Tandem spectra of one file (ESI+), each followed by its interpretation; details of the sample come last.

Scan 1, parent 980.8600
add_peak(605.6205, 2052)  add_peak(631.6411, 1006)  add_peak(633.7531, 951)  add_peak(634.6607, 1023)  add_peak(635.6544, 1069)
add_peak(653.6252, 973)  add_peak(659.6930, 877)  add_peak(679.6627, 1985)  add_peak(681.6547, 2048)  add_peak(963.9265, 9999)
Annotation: Best ion formula, uncertain: C63H114NO6+. Much of the strong signal is not assigned to this ion. Retention 69.7 min.

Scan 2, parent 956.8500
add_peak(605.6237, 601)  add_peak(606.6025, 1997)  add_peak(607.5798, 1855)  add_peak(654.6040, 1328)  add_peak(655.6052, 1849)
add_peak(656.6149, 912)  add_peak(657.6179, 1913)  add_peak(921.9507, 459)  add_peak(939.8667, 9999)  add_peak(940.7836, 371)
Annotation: Best ion formula, uncertain: C61H112NO6+. The selected precursor is its M+2 isotope peak. Retention 69.8 min.

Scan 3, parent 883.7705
add_peak(573.5538, 840)  add_peak(577.5812, 1138)  add_peak(579.6017, 990)  add_peak(599.5722, 9999)(C39H76NaO2+)  add_peak(600.5676, 882)
add_peak(601.5881, 6788)(C39H78NaO2+)  add_peak(602.5936, 617)  add_peak(605.6241, 1026)(C41H81O2+)  add_peak(627.5995, 9428)  add_peak(628.6064, 976)
Annotation: C55H104NaO6+; most likely C55H104O6 as [M+Na]+. No structure assigned. Class: Glycerolipids. This scan alone may not settle the call. (p = 0.92). Retention 70.5 min.

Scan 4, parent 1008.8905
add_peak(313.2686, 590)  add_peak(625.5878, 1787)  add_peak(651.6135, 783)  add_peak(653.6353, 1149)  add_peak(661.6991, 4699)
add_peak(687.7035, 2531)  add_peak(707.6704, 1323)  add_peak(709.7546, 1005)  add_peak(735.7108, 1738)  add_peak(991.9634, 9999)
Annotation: Best ion formula, uncertain: C65H118NO6+. This scan alone may not settle the call. Retention 71.2 min.

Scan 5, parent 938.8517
add_peak(599.5834, 2823)  add_peak(600.5819, 4581)(C41H76O2+•)  add_peak(627.5842, 3010)  add_peak(628.6038, 6216)(C42H78NO2+)  add_peak(653.7001, 3861)
add_peak(654.5947, 6337)(C44H78O3+•)  add_peak(655.6656, 4521)  add_peak(656.7086, 9999)(C46H90N+)  add_peak(682.7151, 6822)  add_peak(921.9521, 2403)
Annotation: Best ion formula, uncertain: C61H112NO5+. (p = 0.50). Retention 71.3 min.

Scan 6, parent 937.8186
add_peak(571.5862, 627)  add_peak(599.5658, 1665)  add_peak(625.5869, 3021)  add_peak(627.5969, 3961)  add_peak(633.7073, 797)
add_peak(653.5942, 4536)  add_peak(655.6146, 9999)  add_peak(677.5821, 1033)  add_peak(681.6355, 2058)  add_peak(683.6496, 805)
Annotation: Best ion formula, uncertain: C59H110NaO6+. This scan alone may not settle the call. Retention 71.6 min.

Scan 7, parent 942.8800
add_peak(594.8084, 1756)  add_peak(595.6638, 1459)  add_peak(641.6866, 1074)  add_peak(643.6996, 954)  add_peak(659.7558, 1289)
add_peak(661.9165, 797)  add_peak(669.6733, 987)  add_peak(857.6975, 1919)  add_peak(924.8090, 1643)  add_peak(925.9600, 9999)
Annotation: Best ion formula, uncertain: C61H116NO5+. Another ion of the same compound would help confirm this. Much of the strong signal is not assigned to this ion. Retention 72.3 min.

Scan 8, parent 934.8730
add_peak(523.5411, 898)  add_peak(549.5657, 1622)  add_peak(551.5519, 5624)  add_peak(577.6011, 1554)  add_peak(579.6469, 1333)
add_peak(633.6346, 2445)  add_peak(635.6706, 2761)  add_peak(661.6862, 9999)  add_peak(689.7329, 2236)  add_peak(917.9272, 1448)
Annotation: Best ion formula, uncertain: C59H116NO6+. This scan alone may not settle the call. Retention 72.7 min.

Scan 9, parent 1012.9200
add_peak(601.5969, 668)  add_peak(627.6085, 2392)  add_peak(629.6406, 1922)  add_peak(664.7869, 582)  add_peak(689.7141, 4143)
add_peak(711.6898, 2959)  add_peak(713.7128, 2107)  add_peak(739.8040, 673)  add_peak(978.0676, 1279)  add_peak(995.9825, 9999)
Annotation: Best ion formula, uncertain: C65H122NO6+. This scan alone may not settle the call. Retention 72.9 min.

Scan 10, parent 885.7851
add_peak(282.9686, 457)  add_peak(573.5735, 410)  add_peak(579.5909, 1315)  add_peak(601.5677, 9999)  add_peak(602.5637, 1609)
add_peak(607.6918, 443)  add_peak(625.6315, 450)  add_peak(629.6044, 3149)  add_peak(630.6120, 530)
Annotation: Ion formula C55H106NaO6+; adduct and structure open. This scan alone may not settle the call. Retention 73.3 min.

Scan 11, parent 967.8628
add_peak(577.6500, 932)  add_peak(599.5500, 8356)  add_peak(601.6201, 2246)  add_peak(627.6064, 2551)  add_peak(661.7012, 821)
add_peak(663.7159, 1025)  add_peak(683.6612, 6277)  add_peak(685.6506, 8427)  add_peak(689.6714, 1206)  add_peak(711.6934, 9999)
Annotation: Ion formula C61H116NaO6+; adduct and structure open. This scan alone may not settle the call. Retention 74.2 min.

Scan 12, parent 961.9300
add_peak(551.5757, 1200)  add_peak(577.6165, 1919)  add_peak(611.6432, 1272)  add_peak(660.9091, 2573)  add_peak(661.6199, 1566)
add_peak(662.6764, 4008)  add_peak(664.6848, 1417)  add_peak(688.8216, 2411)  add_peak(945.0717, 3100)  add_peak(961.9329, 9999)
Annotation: Best ion formula, uncertain: C62H122NO5+. The selected precursor is its M+1 isotope peak. Retention 75.0 min.

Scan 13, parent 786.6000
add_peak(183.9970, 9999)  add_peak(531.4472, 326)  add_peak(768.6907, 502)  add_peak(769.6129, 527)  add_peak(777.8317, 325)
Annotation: Best ion formula, uncertain: C44H85NO8P+. Much of the strong signal is not assigned to this ion. Retention 76.6 min.

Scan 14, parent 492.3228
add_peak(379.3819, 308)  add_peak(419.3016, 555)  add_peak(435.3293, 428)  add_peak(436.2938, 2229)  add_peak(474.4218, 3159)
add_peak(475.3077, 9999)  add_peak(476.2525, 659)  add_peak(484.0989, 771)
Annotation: Best ion formula, uncertain: C28H47NO4P+. Another ion of the same compound would help confirm this. Much of the strong signal is not assigned to this ion. Retention 77.3 min.

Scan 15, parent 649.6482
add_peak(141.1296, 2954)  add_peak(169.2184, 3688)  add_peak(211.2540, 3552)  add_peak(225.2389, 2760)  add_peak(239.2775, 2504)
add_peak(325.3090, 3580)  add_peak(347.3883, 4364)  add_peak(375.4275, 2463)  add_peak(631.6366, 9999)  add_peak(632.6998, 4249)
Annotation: Best ion formula, uncertain: C43H85O3+. Retention 78.0 min.

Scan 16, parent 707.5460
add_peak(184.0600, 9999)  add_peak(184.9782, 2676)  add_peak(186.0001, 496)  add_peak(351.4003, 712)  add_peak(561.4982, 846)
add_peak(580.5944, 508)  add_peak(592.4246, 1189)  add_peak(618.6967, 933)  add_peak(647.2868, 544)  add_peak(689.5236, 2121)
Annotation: Candidate ion formulas, none certain: C41H76N2O5P+ (score 0.11, explains 47%). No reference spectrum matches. Retention 78.3 min.

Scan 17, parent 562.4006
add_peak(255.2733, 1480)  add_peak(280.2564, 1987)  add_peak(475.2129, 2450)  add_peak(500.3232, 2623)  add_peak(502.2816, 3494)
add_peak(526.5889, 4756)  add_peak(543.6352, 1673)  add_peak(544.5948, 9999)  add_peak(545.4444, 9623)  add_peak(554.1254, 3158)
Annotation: Formula: undetermined. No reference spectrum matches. Retention 78.6 min.

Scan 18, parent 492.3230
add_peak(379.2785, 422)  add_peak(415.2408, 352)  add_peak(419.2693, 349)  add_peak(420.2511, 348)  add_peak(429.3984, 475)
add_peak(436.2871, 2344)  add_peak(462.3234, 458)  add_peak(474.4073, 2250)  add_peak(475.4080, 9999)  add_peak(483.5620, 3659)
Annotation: Best ion formula, uncertain: C28H47NO4P+. Another ion of the same compound would help confirm this. Much of the strong signal is not assigned to this ion. Retention 78.8 min.

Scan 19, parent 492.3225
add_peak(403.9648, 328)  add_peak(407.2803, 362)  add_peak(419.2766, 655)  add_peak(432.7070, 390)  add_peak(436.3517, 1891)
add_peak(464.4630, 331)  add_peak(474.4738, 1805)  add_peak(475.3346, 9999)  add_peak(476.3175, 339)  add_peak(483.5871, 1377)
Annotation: Best ion formula, uncertain: C28H47NO4P+. Another ion of the same compound would help confirm this. Much of the strong signal is not assigned to this ion. Retention 80.9 min.

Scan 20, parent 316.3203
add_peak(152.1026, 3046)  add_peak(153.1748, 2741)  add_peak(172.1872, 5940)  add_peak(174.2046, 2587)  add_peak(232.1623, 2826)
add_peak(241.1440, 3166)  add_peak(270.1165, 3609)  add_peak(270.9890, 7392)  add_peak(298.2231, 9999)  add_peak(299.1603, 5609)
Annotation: Best ion formula, uncertain: C19H42NO2+. Much of the strong signal is not assigned to this ion. Retention 81.4 min.

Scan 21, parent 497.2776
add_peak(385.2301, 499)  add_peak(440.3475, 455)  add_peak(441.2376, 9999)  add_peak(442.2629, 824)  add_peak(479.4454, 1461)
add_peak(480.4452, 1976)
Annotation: Ion formula C28H43NaO4P+; adduct and structure open. Another ion of the same compound would help confirm this. Much of the strong signal is not assigned to this ion. Retention 82.4 min.

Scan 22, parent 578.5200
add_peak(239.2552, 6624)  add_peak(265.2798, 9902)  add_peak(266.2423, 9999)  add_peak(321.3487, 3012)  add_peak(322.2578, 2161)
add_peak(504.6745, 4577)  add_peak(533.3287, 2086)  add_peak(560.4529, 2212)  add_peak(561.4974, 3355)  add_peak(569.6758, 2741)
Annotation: Formula: undetermined. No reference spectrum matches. Retention 84.5 min.

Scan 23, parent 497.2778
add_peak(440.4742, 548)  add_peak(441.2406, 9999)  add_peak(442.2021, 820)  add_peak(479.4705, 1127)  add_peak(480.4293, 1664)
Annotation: Ion formula C28H43NaO4P+; adduct and structure open. Another ion of the same compound would help confirm this. Much of the strong signal is not assigned to this ion. Retention 84.8 min.

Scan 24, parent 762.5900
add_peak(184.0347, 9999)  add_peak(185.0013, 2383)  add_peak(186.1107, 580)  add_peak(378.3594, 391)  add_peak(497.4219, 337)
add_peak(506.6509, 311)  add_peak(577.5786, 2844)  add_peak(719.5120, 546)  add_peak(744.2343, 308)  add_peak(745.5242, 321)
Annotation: Best ion formula, uncertain: C44H81N3O5P+. Another ion of the same compound would help confirm this. Retention 85.5 min.

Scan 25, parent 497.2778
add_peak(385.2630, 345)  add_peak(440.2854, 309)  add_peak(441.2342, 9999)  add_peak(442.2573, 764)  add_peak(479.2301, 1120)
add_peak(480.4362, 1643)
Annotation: Ion formula C28H43NaO4P+; adduct and structure open. Another ion of the same compound would help confirm this. Retention 85.9 min.

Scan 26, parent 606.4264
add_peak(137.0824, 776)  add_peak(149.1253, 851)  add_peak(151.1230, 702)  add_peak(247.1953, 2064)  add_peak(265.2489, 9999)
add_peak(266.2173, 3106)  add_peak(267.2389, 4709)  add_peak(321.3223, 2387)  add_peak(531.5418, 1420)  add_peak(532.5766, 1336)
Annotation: Fragments with one fitting formula: 151.1230 C9H15N2+. Formula: undetermined. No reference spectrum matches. Retention 86.0 min.

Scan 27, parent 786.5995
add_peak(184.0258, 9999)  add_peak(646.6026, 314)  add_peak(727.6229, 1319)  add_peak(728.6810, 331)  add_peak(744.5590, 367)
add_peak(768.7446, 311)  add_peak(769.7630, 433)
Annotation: Best ion formula, uncertain: C44H85NO8P+. Retention 86.2 min.

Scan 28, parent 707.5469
add_peak(184.0750, 9999)(C12H10NO+)  add_peak(185.1005, 1876)  add_peak(367.4417, 667)  add_peak(561.7298, 1003)  add_peak(581.4359, 1020)
add_peak(583.7574, 753)  add_peak(592.4794, 961)  add_peak(602.7735, 649)  add_peak(606.5695, 609)  add_peak(689.6955, 2093)
Annotation: Tentatively the lipid SM 36:4;O2 (C41H77N2O6P, [M+H-H2O]+). (p = 0.58). Retention 89.0 min.

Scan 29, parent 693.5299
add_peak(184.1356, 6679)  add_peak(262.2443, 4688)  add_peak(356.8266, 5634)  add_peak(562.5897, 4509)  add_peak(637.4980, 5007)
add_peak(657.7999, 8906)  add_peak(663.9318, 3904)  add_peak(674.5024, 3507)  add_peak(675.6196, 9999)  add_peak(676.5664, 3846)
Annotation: Reads as inorganic or metal-containing ion. (p = 0.65). Retention 89.7 min.

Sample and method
Sample origin: Homo sapiens
Acquired on: LTQ Orbitrap Velos
Preparation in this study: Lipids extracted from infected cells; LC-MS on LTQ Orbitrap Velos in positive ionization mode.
Dose: MOI 5
Material: cells
Strain: 2B4
Treatment: icSARS-CoV delta ORF6 mutant infection
Method: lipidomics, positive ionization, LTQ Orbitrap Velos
Time: 12 h post-infection
Project: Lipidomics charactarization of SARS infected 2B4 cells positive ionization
